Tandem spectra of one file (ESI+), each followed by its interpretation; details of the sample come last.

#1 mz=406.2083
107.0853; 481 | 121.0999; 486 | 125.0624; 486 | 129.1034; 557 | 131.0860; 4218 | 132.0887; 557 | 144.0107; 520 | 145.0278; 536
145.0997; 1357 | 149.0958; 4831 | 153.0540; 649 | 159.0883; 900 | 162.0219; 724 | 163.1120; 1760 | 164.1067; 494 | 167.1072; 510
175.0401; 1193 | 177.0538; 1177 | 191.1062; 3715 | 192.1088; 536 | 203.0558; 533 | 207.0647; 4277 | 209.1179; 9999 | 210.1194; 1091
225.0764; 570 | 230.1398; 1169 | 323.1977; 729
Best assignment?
[M+NH4]+ of C18H28O9; a weak lead is 12:4+3O fatty acyl hexoside, O=C(O)CC1CCC(=O)C1CC=CCCOC1OC(CO)C(O)C(O)C1O or something close to it. (p = 0.67). Retention 2.8 min.
Peak assignments: 107.0853 = C8H11+; 121.0999 = C9H13+; 131.0860 = C10H11+; 145.0278 = C9H5O2+; 145.0997 = C11H13+; 149.0958 = C10H13O+; 153.0540 = C8H9O3+; 163.1120 = C11H15O+; 164.1067 = C10H14NO+; 167.1072 = C10H15O2+; 175.0401 = C10H7O3+; 177.0538 = C10H9O3+; 191.1062 = C12H15O2+; 203.0558 = C8H11O6+; 207.0647 = C11H11O4+; 209.1179 = C12H17O3+; 230.1398 = C11H20NO4+

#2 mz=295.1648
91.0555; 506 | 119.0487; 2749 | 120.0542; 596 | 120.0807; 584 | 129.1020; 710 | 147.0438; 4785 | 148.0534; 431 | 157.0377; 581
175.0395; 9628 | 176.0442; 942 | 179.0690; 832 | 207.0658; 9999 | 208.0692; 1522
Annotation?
Tentatively Sinapoylputrescine, COc1cc(C=CC(=O)NCCCCN)cc(OC)c1O (C15H22N2O4, [M+H]+). (p = 0.68). Retention 2.8 min.
Structure candidates for C15H22N2O4 [M+H]+, most likely first: 0.68 Sinapoylputrescine, COc1cc(C=CC(=O)NCCCCN)cc(OC)c1O; 0.32 not listed
Peak assignments: 91.0555 = C7H7+; 119.0487 = C8H7O+; 120.0807 = C8H10N+; 129.1020 = C6H13N2O+; 147.0438 = C9H7O2+; 157.0377 = C9H5N2O+; 179.0690 = C10H11O3+; 207.0658 = C11H11O4+ loss of C4H12N2

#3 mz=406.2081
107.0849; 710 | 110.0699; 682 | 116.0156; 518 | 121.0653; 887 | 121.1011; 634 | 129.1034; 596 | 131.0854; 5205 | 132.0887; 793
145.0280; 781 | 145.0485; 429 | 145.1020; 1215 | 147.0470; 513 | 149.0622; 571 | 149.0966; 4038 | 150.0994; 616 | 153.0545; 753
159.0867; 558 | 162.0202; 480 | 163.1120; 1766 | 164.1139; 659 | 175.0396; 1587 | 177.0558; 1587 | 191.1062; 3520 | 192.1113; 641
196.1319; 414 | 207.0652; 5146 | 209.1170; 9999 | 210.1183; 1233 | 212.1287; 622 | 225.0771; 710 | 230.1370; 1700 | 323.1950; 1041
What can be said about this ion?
[M+NH4]+ of C18H28O9; a weak lead is 12:4+3O fatty acyl hexoside, O=C(O)CC1CCC(=O)C1CC=CCCOC1OC(CO)C(O)C(O)C1O or something close to it. Likely class: Fatty Acyls. (p = 0.67). Retention 2.8 min.
Peak assignments: 107.0849 = C8H11+; 121.0653 = C8H9O+; 121.1011 = C9H13+; 131.0854 = C10H11+; 145.0280 = C9H5O2+; 145.0485 = C6H9O4+; 145.1020 = C11H13+; 149.0966 = C10H13O+; 153.0545 = C8H9O3+; 163.1120 = C11H15O+; 175.0396 = C10H7O3+; 177.0558 = C10H9O3+; 191.1062 = C12H15O2+; 196.1319 = C11H18NO2+; 207.0652 = C11H11O4+; 209.1170 = C12H17O3+; 212.1287 = C11H18NO3+; 230.1370 = C11H20NO4+

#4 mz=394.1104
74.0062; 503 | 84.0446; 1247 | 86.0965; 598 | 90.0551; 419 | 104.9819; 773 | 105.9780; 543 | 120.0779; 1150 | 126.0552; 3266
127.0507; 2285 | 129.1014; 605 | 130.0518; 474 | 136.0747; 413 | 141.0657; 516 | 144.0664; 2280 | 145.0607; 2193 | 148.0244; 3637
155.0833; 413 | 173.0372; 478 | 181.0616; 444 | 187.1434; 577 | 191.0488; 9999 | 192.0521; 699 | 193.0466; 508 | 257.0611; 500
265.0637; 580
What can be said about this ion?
Tentative composition C14H24N3O6S2+. (p = 0.67). Retention 2.9 min.
Structure candidates for C14H23N3O6S2 [M+H]+, most likely first: 0.13 C=CCSSCC(NC(=O)CCC(N)C(=O)O)C(=O)NC(C)C(=O)O (in silico); 0.87 not listed
Peak assignments: 74.0062 = C2H4NS+; 84.0446 = C4H6NO+; 86.0965 = C5H12N+; 90.0551 = C3H8NO2+; 126.0552 = C6H8NO2+; 127.0507 = C5H7N2O2+; 129.1014 = C6H13N2O+; 136.0747 = C8H10NO+; 141.0657 = C6H9N2O2+; 144.0664 = C6H10NO3+; 145.0607 = C5H9N2O3+; 181.0616 = C8H9N2O3+; 187.1434 = C9H19N2O2+; 265.0637 = C12H13N2O3S+

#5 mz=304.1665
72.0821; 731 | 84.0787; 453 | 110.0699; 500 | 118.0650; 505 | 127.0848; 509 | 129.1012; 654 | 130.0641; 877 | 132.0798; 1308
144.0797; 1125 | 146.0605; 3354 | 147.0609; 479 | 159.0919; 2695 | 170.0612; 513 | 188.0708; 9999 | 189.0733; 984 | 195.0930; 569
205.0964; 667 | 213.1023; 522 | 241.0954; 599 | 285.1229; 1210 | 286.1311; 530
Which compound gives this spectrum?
[M+H]+ of C16H21N3O3; a weak lead is Val-trp, CC(C)C(N)C(=O)NC(Cc1c[nH]c2ccccc12)C(=O)O or something close to it. (p = 0.61). Retention 2.9 min.
Structure candidates for C16H21N3O3 [M+H]+, most likely first: 0.61 Val-trp, CC(C)C(N)C(=O)NC(Cc1c[nH]c2ccccc12)C(=O)O; 0.07 2-(2-aminopentanoylamino)-3-(1H-indol-3-yl)propanoic acid, CCCC(N)C(=O)NC(Cc1c[nH]c2ccccc12)C(=O)O; 0.04 tryptophylvaline, CC(C)C(NC(=O)C(N)Cc1c[nH]c2ccccc12)C(=O)O; 0.28 not listed
Peak assignments: 72.0821 = C4H10N+; 110.0699 = C5H8N3+; 118.0650 = C8H8N+; 127.0848 = C6H11N2O+; 129.1012 = C6H13N2O+; 130.0641 = C9H8N+; 132.0798 = C9H10N+; 144.0797 = C10H10N+; 146.0605 = C9H8NO+; 159.0919 = C10H11N2+; 170.0612 = C11H8NO+; 188.0708 = C11H10NO2+; 195.0930 = C13H11N2+; 205.0964 = C11H13N2O2+ loss of C5H9NO; 213.1023 = C13H13N2O+ loss of C3H9NO2; 241.0954 = C14H13N2O2+ loss of C2H9NO

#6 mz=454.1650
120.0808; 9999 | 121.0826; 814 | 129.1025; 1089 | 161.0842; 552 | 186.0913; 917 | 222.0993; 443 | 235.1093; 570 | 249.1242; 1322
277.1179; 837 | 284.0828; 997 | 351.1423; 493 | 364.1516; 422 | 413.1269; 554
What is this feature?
C20H28N3O7S+; most likely C20H27N3O7S as [M+H]+. No structure assigned. (p = 0.79). Retention 3.0 min.
Structure candidates for C20H27N3O7S [M+H]+, most likely first: 0.16 C=CC[S+]([O-])CC(NC(=O)C(Cc1ccccc1)NC(=O)CCC(N)C(=O)O)C(=O)O (in silico); 0.84 not listed
Peak assignments: 120.0808 = C8H10N+; 129.1025 = C6H13N2O+; 186.0913 = C12H12NO+; 277.1179 = C14H17N2O4+; 351.1423 = C18H23O7+

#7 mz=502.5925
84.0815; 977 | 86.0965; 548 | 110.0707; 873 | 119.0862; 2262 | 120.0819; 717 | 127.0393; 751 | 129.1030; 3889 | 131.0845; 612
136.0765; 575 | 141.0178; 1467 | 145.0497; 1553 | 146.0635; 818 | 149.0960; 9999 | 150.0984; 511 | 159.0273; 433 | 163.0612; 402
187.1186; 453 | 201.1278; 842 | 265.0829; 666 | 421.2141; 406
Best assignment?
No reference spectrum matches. No confident formula. By mass alone: 86.0965 C5H12N+, 84.0815 C5H10N+. Retention 3.0 min.

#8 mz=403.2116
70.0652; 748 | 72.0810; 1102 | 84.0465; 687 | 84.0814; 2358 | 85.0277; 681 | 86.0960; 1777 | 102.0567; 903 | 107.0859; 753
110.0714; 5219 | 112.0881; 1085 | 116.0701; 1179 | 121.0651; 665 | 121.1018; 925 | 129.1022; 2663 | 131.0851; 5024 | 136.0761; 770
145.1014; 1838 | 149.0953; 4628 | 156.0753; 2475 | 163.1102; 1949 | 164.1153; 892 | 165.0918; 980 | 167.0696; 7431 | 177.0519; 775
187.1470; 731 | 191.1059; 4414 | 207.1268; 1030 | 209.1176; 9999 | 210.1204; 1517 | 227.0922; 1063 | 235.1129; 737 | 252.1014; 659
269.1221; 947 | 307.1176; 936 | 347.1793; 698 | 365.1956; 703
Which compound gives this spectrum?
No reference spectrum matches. Tentative formulas, best first: C24H27N4O2+, score 0.10. By mass alone: 145.1014 C11H13+, 121.1018 C9H13+, 116.0701 C5H10NO2+, 107.0859 C8H11+, 102.0567 C4H8NO2+, 86.0960 C5H12N+, 84.0814 C5H10N+, 72.0810 C4H10N+, 70.0652 C4H8N+. Commonly read as 86.0960 (leucine or isoleucine immonium), 84.0814 (lysine or pipecolate immonium), though other structures fit. Retention 3.0 min.

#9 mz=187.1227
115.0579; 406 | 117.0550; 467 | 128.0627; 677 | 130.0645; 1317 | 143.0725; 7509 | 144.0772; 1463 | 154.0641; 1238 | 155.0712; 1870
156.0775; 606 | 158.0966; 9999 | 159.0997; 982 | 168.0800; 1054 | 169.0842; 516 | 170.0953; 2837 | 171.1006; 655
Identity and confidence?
Tentatively Tetrahydroharman, CC1NCCc2c1[nH]c1ccccc21 (C12H14N2, [M+H]+). (p = 0.63). Retention 3.0 min.
Structure candidates for C12H14N2 [M+H]+, most likely first: 0.63 Tetrahydroharman, CC1NCCc2c1[nH]c1ccccc21; 0.06 1-methyl-2,3,4,5-tetrahydro-1H-pyrido[4,3-b]indole, CC1NCCc2[nH]c3ccccc3c21; 0.31 not listed
Peak assignments: 130.0645 = C9H8N+ loss of C3H7N; 158.0966 = C11H12N+ loss of CH3N; 170.0953 = C12H12N+ loss of NH3

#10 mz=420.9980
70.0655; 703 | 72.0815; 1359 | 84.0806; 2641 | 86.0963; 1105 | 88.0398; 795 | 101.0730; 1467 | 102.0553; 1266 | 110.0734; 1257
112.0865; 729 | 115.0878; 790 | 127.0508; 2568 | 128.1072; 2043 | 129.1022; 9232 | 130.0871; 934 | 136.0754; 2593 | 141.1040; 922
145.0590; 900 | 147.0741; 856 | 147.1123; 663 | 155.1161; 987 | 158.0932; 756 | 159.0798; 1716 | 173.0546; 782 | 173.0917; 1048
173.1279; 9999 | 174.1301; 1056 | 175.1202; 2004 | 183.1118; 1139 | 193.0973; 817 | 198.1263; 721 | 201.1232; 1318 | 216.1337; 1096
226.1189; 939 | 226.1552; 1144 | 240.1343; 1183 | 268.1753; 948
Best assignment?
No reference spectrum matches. No confident formula. By mass alone: 145.0590 C5H9N2O3+, 115.0878 C5H11N2O+, 102.0553 C4H8NO2+, 88.0398 C3H6NO2+, 86.0963 C5H12N+, 84.0806 C5H10N+, 72.0815 C4H10N+, 70.0655 C4H8N+. Commonly read as 84.0806 (lysine or pipecolate immonium), though other structures fit. Retention 3.0 min.

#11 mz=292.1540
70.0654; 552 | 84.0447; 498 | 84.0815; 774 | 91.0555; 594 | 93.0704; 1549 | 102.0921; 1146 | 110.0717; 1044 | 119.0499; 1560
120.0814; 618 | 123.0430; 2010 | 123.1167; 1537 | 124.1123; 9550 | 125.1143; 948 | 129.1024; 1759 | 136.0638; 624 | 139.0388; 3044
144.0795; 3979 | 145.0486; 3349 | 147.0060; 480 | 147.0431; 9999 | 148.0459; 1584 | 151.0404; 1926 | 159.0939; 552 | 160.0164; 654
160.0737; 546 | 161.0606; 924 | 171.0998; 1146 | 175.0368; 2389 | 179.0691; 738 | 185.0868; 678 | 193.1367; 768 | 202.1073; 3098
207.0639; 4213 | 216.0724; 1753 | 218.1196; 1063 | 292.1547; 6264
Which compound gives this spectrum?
Tentative composition C16H22NO4+. (p = 0.60). Retention 3.1 min.
Structure candidates for C16H21NO4 [M+H]+, most likely first: 0.37 COc1cc(C(=O)OC2CC3CCC(C2)N3C)ccc1O; 0.63 not listed
Peak assignments: 70.0654 = C4H8N+; 84.0447 = C4H6NO+; 84.0815 = C5H10N+; 91.0555 = C7H7+; 93.0704 = C7H9+; 102.0921 = C5H12NO+; 119.0499 = C8H7O+; 120.0814 = C8H10N+; 123.0430 = C7H7O2+; 123.1167 = C9H15+; 124.1123 = C8H14N+; 139.0388 = C7H7O3+; 144.0795 = C10H10N+; 145.0486 = C6H9O4+; 147.0431 = C9H7O2+; 151.0404 = C8H7O3+; 160.0737 = C10H10NO+; 161.0606 = C10H9O2+; 171.0998 = C9H15O3+; 175.0368 = C10H7O3+; 179.0691 = C10H11O3+; 202.1073 = C9H16NO4+ loss of C7H6; 207.0639 = C11H11O4+ loss of C5H11N; 218.1196 = C13H16NO2+ loss of C3H6O2; 292.1547 = precursor

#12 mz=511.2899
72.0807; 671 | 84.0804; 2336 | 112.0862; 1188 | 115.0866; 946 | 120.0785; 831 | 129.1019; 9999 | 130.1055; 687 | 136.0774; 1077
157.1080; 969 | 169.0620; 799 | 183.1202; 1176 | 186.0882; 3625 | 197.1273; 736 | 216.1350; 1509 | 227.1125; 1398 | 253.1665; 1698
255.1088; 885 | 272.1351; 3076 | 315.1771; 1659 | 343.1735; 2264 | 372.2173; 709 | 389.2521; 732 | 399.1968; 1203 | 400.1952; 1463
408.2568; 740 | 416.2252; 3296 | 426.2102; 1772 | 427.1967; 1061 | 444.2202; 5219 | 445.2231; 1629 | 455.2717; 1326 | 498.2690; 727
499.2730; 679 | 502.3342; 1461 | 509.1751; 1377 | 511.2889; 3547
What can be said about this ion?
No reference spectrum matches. No confident formula. By mass alone: 115.0866 C5H11N2O+, 84.0804 C5H10N+, 72.0807 C4H10N+. Commonly read as 84.0804 (lysine or pipecolate immonium), though other structures fit. Retention 3.2 min.

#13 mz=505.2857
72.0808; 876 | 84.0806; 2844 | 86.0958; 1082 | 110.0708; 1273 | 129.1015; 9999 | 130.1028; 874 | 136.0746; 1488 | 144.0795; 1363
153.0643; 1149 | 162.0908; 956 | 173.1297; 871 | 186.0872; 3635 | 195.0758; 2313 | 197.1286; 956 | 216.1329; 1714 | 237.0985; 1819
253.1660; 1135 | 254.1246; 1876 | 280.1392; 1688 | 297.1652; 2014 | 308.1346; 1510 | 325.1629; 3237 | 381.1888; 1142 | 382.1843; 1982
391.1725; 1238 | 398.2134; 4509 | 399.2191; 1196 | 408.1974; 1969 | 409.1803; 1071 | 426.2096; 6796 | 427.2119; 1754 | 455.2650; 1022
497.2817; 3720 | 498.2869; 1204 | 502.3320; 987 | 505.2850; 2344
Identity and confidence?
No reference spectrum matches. No confident formula. By mass alone: 86.0958 C5H12N+, 84.0806 C5H10N+, 72.0808 C4H10N+. Commonly read as 84.0806 (lysine or pipecolate immonium), though other structures fit. Retention 3.3 min.

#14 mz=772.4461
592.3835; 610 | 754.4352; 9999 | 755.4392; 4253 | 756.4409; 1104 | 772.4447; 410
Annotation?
C39H66NO14+; most likely C39H65NO14 as [M+H]+. No structure assigned. (p = 0.77). Retention 3.6 min.
Peak assignments: 592.3835 = C33H54NO8+; 754.4352 = C39H64NO13+ loss of H2O; 772.4447 = precursor

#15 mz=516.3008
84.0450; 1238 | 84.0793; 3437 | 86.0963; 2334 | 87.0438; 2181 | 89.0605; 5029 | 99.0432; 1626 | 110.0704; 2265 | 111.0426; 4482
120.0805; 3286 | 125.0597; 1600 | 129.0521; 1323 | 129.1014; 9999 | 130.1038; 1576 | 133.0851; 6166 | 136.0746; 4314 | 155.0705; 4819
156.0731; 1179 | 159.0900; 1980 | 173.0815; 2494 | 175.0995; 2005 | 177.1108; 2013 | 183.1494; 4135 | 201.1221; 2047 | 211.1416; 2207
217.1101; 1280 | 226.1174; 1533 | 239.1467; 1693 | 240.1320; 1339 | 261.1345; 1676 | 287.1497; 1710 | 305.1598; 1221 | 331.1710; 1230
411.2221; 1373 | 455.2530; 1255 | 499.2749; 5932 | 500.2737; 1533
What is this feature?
The ion is C22H46NO12+. A better scan would help confirm this. (p = 0.90). Retention 3.6 min.
Peak assignments: 87.0438 = C4H7O2+; 89.0605 = C4H9O2+; 99.0432 = C5H7O2+; 111.0426 = C6H7O2+; 125.0597 = C7H9O2+; 133.0851 = C6H13O3+; 155.0705 = C8H11O3+; 173.0815 = C8H13O4+; 177.1108 = C8H17O4+; 239.1467 = C10H23O6+; 261.1345 = C12H21O6+; 411.2221 = C18H35O10+; 455.2530 = C20H39O11+ loss of C2H7NO; 499.2749 = C22H43O12+ loss of NH3; 500.2737 = C21H42NO12+ loss of CH4

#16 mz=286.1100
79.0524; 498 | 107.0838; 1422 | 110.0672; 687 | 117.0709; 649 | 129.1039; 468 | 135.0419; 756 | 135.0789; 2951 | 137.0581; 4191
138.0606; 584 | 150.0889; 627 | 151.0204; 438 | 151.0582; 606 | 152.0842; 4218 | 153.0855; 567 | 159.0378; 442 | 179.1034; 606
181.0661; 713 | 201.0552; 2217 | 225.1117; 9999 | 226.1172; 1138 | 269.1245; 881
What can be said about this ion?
Tentative composition C13H20NO4S+. A better scan would help confirm this. (p = 0.86). Retention 3.6 min.
Peak assignments: 79.0524 = C6H7+; 107.0838 = C8H11+; 117.0709 = C9H9+; 135.0789 = C9H11O+; 137.0581 = C8H9O2+; 151.0204 = C8H7OS+; 151.0582 = C9H11S+; 225.1117 = C12H17O4+ loss of CH3NS

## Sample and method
Source given for the study: food metagenome
Mass spectrometer: maXis
Sample: extract: ethanol-water; material: food; method: C18 reverse phase, positive ESI, maXis Impact HD
Project: GFOP - Food - Plate1-26;28
MassIVE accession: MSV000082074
